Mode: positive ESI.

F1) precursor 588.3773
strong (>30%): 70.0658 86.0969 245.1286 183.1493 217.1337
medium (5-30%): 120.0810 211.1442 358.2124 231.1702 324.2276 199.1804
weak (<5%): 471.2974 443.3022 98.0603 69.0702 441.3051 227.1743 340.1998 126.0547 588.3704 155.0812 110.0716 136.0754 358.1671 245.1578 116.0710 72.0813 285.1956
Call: Tentatively CCC(C)C(NC(=O)C1CCCN1C(=O)C(N)Cc1ccccc1)C(=O)NC(CC(C)C)C(=O)NC(C(=O)O)C(C)C or a related isomer (C31H49N5O6, [M+H]+). Observed at 3.0 min.
Candidates for C31H49N5O6 [M+H]+, with the chance of each: CCC(C)C(NC(=O)C(NC(=O)C1CCCN1C(=O)C(N)Cc1ccccc1)C(C)CC)C(=O)NC(C(=O)O)C(C)C, p=30%; CCC(C)C(NC(=O)C1CCCN1C(=O)C(N)Cc1ccccc1)C(=O)NC(CC(C)C)C(=O)NC(C(=O)O)C(C)C, p=8%; something else, p=62%
Annotated peaks: 70.0658 = C4H8N+; 86.0969 = C5H12N+; 120.0810 = C8H10N+; 183.1493 = C10H19N2O+; 199.1804 = C11H23N2O+; 211.1442 = C11H19N2O2+; 217.1337 = C13H17N2O+; 231.1702 = C11H23N2O3+; 245.1286 = C14H17N2O2+; 358.2124 = C20H28N3O3+; 443.3022 = C25H39N4O3+ loss of C6H11NO3; 471.2974 = C26H39N4O4+ loss of C5H11NO2; 588.3704 = precursor

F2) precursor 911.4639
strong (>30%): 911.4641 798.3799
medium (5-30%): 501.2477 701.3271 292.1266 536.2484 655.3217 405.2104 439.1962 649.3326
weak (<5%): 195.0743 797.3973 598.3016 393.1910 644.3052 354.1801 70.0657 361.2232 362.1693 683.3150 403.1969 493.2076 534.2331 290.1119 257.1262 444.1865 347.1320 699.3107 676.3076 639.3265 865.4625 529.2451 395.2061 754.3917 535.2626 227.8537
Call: Tentatively CCC(C)C(NC(=O)C1CCCN1C(=O)CNC(=O)C1CCCN1C(=O)C(Cc1ccccc1)NC(=O)C1CCCN1C(=O)C(Cc1ccc(O)cc1)NC(=O)C(N)C(C)C)C(=O)O or a related isomer (C46H64N8O10, [M+Na]+). Likely class: Carboxylic acids and derivatives. Observed at 3.1 min.
Candidates for C46H64N8O10 [M+Na]+, with the chance of each: CCC(C)C(NC(=O)C1CCCN1C(=O)CNC(=O)C1CCCN1C(=O)C(Cc1ccccc1)NC(=O)C1CCCN1C(=O)C(Cc1ccc(O)cc1)NC(=O)C(N)C(C)C)C(=O)O, p=55%; something else, p=45%
Annotated peaks: 798.3799 = C40H53N7NaO9+ loss of C6H11NO; 911.4641 = precursor

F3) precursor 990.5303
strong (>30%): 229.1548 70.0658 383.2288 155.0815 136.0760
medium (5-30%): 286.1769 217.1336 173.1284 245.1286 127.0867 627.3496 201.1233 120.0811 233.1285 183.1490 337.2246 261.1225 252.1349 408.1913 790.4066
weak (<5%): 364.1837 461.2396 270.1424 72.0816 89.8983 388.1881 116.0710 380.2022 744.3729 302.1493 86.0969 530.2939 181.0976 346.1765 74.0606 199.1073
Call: C50H72N9O12+; most likely C50H71N9O12 as [M+H]+. No structure assigned. Observed at 3.1 min.
Annotated peaks: 70.0658 = C4H8N+; 120.0811 = C8H10N+; 127.0867 = C6H11N2O+; 136.0760 = C8H10NO+; 155.0815 = C7H11N2O2+; 173.1284 = C8H17N2O2+; 183.1490 = C10H19N2O+; 201.1233 = C9H17N2O3+; 217.1336 = C13H17N2O+; 229.1548 = C11H21N2O3+; 233.1285 = C13H17N2O2+; 245.1286 = C14H17N2O2+; 252.1349 = C12H18N3O3+; 286.1769 = C13H24N3O4+; 337.2246 = C17H29N4O3+

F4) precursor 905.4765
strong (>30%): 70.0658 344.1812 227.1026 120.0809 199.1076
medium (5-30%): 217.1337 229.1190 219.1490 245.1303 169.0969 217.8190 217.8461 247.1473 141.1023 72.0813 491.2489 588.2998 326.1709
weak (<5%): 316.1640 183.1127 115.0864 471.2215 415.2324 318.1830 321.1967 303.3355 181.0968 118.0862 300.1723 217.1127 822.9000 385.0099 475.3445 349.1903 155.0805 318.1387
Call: [M+H]+ of C46H64N8O11; probably CC(NC(=O)C(NC(=O)C(N)Cc1ccccc1)C(C)C)C(=O)N1CCCC1C(=O)NC(Cc1ccccc1)C(=O)N1CCCC1C(=O)NC(CCC(=O)O)C(=O)NC(C(=O)O)C(C)C or a near isomer. Likely class: Carboxylic acids and derivatives. Observed at 3.2 min.
Candidates for C46H64N8O11 [M+H]+, with the chance of each: CC(NC(=O)C(NC(=O)C(N)Cc1ccccc1)C(C)C)C(=O)N1CCCC1C(=O)NC(Cc1ccccc1)C(=O)N1CCCC1C(=O)NC(CCC(=O)O)C(=O)NC(C(=O)O)C(C)C, p=74%; something else, p=26%
Annotated peaks: 70.0658 = C4H8N+; 72.0813 = C4H10N+; 120.0809 = C8H10N+; 141.1023 = C7H13N2O+; 169.0969 = C8H13N2O2+; 183.1127 = C9H15N2O2+; 199.1076 = C9H15N2O3+; 217.1337 = C13H17N2O+; 219.1490 = C13H19N2O+; 227.1026 = C10H15N2O4+; 229.1190 = C10H17N2O4+; 326.1709 = C15H24N3O5+; 344.1812 = C13H24N6O5+•; 588.2998 = C24H42N7O10+

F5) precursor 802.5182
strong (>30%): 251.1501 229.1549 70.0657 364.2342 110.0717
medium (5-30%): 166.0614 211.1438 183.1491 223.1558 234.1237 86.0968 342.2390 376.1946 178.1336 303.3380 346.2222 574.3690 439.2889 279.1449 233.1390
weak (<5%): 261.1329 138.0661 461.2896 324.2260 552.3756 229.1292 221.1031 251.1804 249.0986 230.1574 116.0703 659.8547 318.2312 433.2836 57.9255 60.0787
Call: Tentatively CC(C)CC(N)C(=O)NC(Cc1cnc[nH]1)C(=O)NC(CC(C)C)C(=O)N1CCCC1C(=O)NC(CC(C)C)C(=O)N1CCCC1C(=O)NC(CC(C)C)C(=O)O or a related isomer (C40H67N9O8, [M+H]+). Likely class: Polypeptides. Observed at 3.2 min.
Candidates for C40H67N9O8 [M+H]+, with the chance of each: CC(C)CC(N)C(=O)NC(Cc1cnc[nH]1)C(=O)NC(CC(C)C)C(=O)N1CCCC1C(=O)NC(CC(C)C)C(=O)N1CCCC1C(=O)NC(CC(C)C)C(=O)O, p=56%; something else, p=44%
Annotated peaks: 70.0657 = C4H8N+; 86.0968 = C5H12N+; 110.0717 = C5H8N3+; 138.0661 = C6H8N3O+; 166.0614 = C7H8N3O2+; 178.1336 = C10H16N3+; 183.1491 = C10H19N2O+; 211.1438 = C11H19N2O2+; 223.1558 = C11H19N4O+; 229.1549 = C11H21N2O3+; 233.1390 = C11H21O5+; 234.1237 = C12H16N3O2+; 261.1329 = C12H21O6+; 342.2390 = C17H32N3O4+; 346.2222 = C17H32NO6+; 376.1946 = C13H26N7O6+; 439.2889 = C17H39N6O7+; 574.3690 = C24H48N9O7+

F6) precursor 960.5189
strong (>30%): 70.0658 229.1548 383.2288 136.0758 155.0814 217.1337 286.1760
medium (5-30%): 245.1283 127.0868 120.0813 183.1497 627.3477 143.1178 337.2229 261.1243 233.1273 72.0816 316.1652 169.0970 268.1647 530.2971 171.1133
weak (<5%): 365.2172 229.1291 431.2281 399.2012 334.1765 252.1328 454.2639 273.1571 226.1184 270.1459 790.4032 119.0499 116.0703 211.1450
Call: C49H70N9O11+; most likely C49H69N9O11 as [M+H]+. No structure assigned. Observed at 3.2 min.
Annotated peaks: 70.0658 = C4H8N+; 72.0816 = C4H10N+; 120.0813 = C8H10N+; 127.0868 = C6H11N2O+; 136.0758 = C8H10NO+; 143.1178 = C7H15N2O+; 155.0814 = C7H11N2O2+; 169.0970 = C8H13N2O2+; 171.1133 = C8H15N2O2+; 183.1497 = C10H19N2O+; 217.1337 = C13H17N2O+; 229.1291 = C9H17N4O3+; 229.1548 = C11H21N2O3+; 245.1283 = C14H17N2O2+; 261.1243 = C14H17N2O3+; 286.1760 = C13H24N3O4+; 334.1765 = C17H24N3O4+; 337.2229 = C16H33O7+; 365.2172 = C17H33O8+; 399.2012 = C20H31O8+; 431.2281 = C21H35O9+; 454.2639 = C16H36N7O8+

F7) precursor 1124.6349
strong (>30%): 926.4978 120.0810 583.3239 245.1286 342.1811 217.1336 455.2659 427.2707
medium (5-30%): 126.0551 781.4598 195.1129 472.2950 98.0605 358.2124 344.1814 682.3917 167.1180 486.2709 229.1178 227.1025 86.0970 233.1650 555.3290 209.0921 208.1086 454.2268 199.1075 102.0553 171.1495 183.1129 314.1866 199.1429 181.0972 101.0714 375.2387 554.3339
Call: Fragments with one fitting formula: 171.1495 C9H19N2O+, 167.1180 C9H15N2O+, 126.0551 C6H8NO2+, 120.0810 C8H10N+, 102.0553 C4H8NO2+, 101.0714 C4H9N2O+, 98.0605 C5H8NO+, 86.0970 C5H12N+. Often a marker: 120.0810 (phenylalanine immonium); isomers are possible. Observed at 3.2 min.

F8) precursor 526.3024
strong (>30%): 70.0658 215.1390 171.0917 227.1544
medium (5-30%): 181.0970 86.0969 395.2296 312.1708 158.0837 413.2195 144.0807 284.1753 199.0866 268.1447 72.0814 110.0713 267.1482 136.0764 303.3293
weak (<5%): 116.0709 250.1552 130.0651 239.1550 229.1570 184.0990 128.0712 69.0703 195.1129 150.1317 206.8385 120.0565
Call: Tentative composition C28H40N5O5+. Observed at 3.2 min.
Candidates for C28H39N5O5 [M+H]+, with the chance of each: CC(C)CC1NC(C(=O)NCC(=O)N2CCCC2C(=O)NC(C(=O)O)C(C)C)Cc2c[nH]c3cccc1c23 (in silico), p=11%; something else, p=89%
Annotated peaks: 70.0658 = C4H8N+; 72.0814 = C4H10N+; 86.0969 = C5H12N+; 110.0713 = C5H8N3+; 116.0709 = C5H10NO2+; 130.0651 = C9H8N+; 136.0764 = C8H10NO+; 144.0807 = C10H10N+; 158.0837 = C10H10N2+•; 171.0917 = C11H11N2+; 181.0970 = C9H13N2O2+; 199.0866 = C12H11N2O+; 215.1390 = C10H19N2O3+; 227.1544 = C15H19N2+; 250.1552 = C13H20N3O2+; 268.1447 = C16H18N3O+; 312.1708 = C18H22N3O2+; 395.2296 = C19H31N4O5+ loss of C9H9N; 413.2195 = C22H29N4O4+ loss of C6H11NO

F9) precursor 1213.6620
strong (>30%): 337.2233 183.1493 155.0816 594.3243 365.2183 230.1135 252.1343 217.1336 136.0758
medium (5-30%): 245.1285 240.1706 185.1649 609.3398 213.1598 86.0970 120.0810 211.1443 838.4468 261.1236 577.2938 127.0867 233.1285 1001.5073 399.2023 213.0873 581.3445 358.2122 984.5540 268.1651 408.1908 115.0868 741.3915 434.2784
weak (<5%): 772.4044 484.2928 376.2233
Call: Tentatively CCC(C)C(NC(=O)C1CCCN1C(=O)CNC(=O)C1CCCN1C(=O)C(Cc1ccccc1)NC(=O)C1CCCN1C(=O)C(Cc1ccc(O)cc1)NC(=O)C(NC(=O)C(N)CC(C)C)C(C)C)C(=O)N1CCCC1C(=O)NC(CC(N)=O)C(=O)O or a related isomer (C61H88N12O14, [M+H]+). Observed at 3.2 min.
Candidates for C61H88N12O14 [M+H]+, with the chance of each: CCC(C)C(NC(=O)C1CCCN1C(=O)CNC(=O)C1CCCN1C(=O)C(Cc1ccccc1)NC(=O)C1CCCN1C(=O)C(Cc1ccc(O)cc1)NC(=O)C(NC(=O)C(N)CC(C)C)C(C)C)C(=O)N1CCCC1C(=O)NC(CC(N)=O)C(=O)O, p=29%; something else, p=71%
Annotated peaks: 86.0970 = C5H12N+; 115.0868 = C5H11N2O+; 120.0810 = C8H10N+; 127.0867 = C6H11N2O+; 136.0758 = C8H10NO+; 155.0816 = C7H11N2O2+; 183.1493 = C10H19N2O+; 185.1649 = C10H21N2O+; 211.1443 = C11H19N2O2+; 213.0873 = C9H13N2O4+; 213.1598 = C11H21N2O2+; 217.1336 = C13H17N2O+; 230.1135 = C9H16N3O4+; 233.1285 = C13H17N2O2+; 240.1706 = C12H22N3O2+; 245.1285 = C14H17N2O2+; 252.1343 = C12H18N3O3+; 261.1236 = C14H17N2O3+; 376.2233 = C20H30N3O4+; 408.1908 = C19H22N9O2+; 1001.5073 = C45H69N12O14+

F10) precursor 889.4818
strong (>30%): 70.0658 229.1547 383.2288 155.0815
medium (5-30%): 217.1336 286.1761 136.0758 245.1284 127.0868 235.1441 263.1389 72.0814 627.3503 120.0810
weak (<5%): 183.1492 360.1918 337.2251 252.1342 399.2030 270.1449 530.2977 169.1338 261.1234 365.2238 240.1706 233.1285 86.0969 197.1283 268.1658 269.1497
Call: Tentatively CCC(C)C(NC(=O)C1CCCN1C(=O)CNC(=O)C1CCCN1C(=O)C(Cc1ccccc1)NC(=O)C1CCCN1C(=O)C(Cc1ccc(O)cc1)NC(=O)C(N)C(C)C)C(=O)O or a related isomer (C46H64N8O10, [M+H]+). Likely class: Carboxylic acids and derivatives. Observed at 3.2 min.
Candidates for C46H64N8O10 [M+H]+, with the chance of each: CCC(C)C(NC(=O)C1CCCN1C(=O)CNC(=O)C1CCCN1C(=O)C(Cc1ccccc1)NC(=O)C1CCCN1C(=O)C(Cc1ccc(O)cc1)NC(=O)C(N)C(C)C)C(=O)O, p=23%; CCC(C)C(NC(=O)C1CCCN1C(=O)CNC(=O)C1CCCN1C(=O)C(Cc1ccccc1)NC(=O)C1CCCN1C(=O)C(NC(=O)C(N)Cc1ccc(O)cc1)C(C)C)C(=O)O (in silico), p=3%; something else, p=74%
Annotated peaks: 70.0658 = C4H8N+; 72.0814 = C4H10N+; 120.0810 = C8H10N+; 127.0868 = C6H11N2O+; 136.0758 = C8H10NO+; 155.0815 = C7H11N2O2+; 183.1492 = C10H19N2O+; 217.1336 = C13H17N2O+; 229.1547 = C11H21N2O3+; 235.1441 = C13H19N2O2+; 245.1284 = C14H17N2O2+; 263.1389 = C14H19N2O3+; 286.1761 = C13H24N3O4+; 360.1918 = C19H26N3O4+; 627.3503 = C32H47N6O7+

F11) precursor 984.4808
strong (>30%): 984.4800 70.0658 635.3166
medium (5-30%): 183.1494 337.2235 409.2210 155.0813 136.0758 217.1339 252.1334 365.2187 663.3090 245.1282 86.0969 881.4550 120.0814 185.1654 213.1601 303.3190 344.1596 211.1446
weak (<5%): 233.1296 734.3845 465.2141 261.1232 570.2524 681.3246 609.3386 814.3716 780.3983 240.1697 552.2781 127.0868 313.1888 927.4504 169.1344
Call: Tentative composition C48H67N9NaO12+. Observed at 3.2 min.
Annotated peaks: 70.0658 = C4H8N+; 86.0969 = C5H12N+; 120.0814 = C8H10N+; 127.0868 = C6H11N2O+; 136.0758 = C8H10NO+; 155.0813 = C7H11N2O2+; 169.1344 = C9H17N2O+; 183.1494 = C10H19N2O+; 185.1654 = C10H21N2O+; 211.1446 = C11H19N2O2+; 213.1601 = C11H21N2O2+; 217.1339 = C13H17N2O+; 245.1282 = C14H17N2O2+; 261.1232 = C14H17N2O3+; 927.4504 = C47H64N6NaO12+ loss of CH3N3; 984.4800 = precursor

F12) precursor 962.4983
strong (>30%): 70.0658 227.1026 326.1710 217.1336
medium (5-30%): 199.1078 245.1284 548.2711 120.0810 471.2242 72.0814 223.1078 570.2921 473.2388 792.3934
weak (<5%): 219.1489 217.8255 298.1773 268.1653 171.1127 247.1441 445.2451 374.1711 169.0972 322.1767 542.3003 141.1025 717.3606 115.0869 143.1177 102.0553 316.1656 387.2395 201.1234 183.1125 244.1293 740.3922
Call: C48H68N9O12+; most likely C48H67N9O12 as [M+H]+. No structure assigned. Observed at 3.3 min.
Candidates for C48H67N9O12 [M+H]+, with the chance of each: CC(NC(=O)C(N)C(C)C)C(=O)N1CCCC1C(=O)NC(Cc1ccccc1)C(=O)N1CCCC1C(=O)NC(CCC(=O)O)C(=O)NC(C(=O)NC(Cc1ccccc1)C(=O)NCC(=O)O)C(C)C (in silico), p=10%; something else, p=90%
Annotated peaks: 70.0658 = C4H8N+; 72.0814 = C4H10N+; 120.0810 = C8H10N+; 171.1127 = C8H15N2O2+; 199.1078 = C9H15N2O3+; 217.1336 = C13H17N2O+; 219.1489 = C13H19N2O+; 223.1078 = C11H15N2O3+; 227.1026 = C10H15N2O4+; 245.1284 = C14H17N2O2+; 247.1441 = C14H19N2O2+; 268.1653 = C13H22N3O3+; 326.1710 = C15H24N3O5+; 374.1711 = C19H24N3O5+; 473.2388 = C23H37O10+; 792.3934 = C40H54N7O10+ loss of C8H14N2O2

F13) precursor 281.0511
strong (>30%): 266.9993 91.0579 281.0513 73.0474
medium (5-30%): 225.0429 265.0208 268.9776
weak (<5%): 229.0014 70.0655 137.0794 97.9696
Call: Reads as siloxane background ion. Observed at 3.3 min.

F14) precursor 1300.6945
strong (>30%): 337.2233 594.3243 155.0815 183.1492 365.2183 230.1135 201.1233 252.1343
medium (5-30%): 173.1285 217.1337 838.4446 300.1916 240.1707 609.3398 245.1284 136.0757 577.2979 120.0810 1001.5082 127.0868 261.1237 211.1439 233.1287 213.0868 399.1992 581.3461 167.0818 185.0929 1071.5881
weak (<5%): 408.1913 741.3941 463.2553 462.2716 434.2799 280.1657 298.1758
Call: Tentative composition C64H94N13O16+. Observed at 3.3 min.
Annotated peaks: 120.0810 = C8H10N+; 127.0868 = C6H11N2O+; 136.0757 = C8H10NO+; 155.0815 = C7H11N2O2+; 167.0818 = C8H11N2O2+; 173.1285 = C8H17N2O2+; 183.1492 = C10H19N2O+; 185.0929 = C8H13N2O3+; 201.1233 = C9H17N2O3+; 211.1439 = C11H19N2O2+; 213.0868 = C9H13N2O4+; 217.1337 = C13H17N2O+; 230.1135 = C9H16N3O4+; 233.1287 = C13H17N2O2+; 240.1707 = C12H22N3O2+; 245.1284 = C14H17N2O2+; 252.1343 = C12H18N3O3+; 261.1237 = C14H17N2O3+; 280.1657 = C14H22N3O3+; 300.1916 = C14H26N3O4+

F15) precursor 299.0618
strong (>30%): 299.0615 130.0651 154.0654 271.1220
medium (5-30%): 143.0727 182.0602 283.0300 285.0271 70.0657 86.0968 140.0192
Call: Tentative composition C12H16N2O3PS+. This scan alone may not settle the call. Observed at 3.3 min.
Annotated peaks: 70.0657 = C4H8N+; 86.0968 = C5H12N+; 130.0651 = C9H8N+ loss of C3H8NO3PS; 154.0654 = C11H8N+ loss of CH8NO3PS; 283.0300 = C11H12N2O3PS+ loss of CH4; 299.0615 = precursor

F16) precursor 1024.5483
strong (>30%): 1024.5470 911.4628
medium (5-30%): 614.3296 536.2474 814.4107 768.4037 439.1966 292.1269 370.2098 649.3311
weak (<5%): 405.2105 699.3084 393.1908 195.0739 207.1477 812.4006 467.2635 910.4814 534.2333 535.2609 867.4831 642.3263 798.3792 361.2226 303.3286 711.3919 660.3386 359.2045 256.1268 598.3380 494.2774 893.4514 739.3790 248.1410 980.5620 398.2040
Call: C52H75N9NaO11+; most likely C52H75N9O11 as [M+Na]+. No structure assigned. Observed at 3.4 min.
Annotated peaks: 207.1477 = C10H20N2NaO+; 699.3084 = C30H44N8NaO10+; 911.4628 = C46H64N8NaO10+ loss of C6H11NO; 1024.5470 = precursor

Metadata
Listed for the study as a whole: Botrytis cinerea, Bacillus subtilis
MS platform: Q Exactive HF
Study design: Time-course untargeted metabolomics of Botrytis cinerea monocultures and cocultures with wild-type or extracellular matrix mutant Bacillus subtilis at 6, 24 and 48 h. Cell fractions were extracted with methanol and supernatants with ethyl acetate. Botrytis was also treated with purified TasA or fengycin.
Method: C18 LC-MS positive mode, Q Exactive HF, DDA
Data set: Botrytis-Bacillus - Interaction
Tags: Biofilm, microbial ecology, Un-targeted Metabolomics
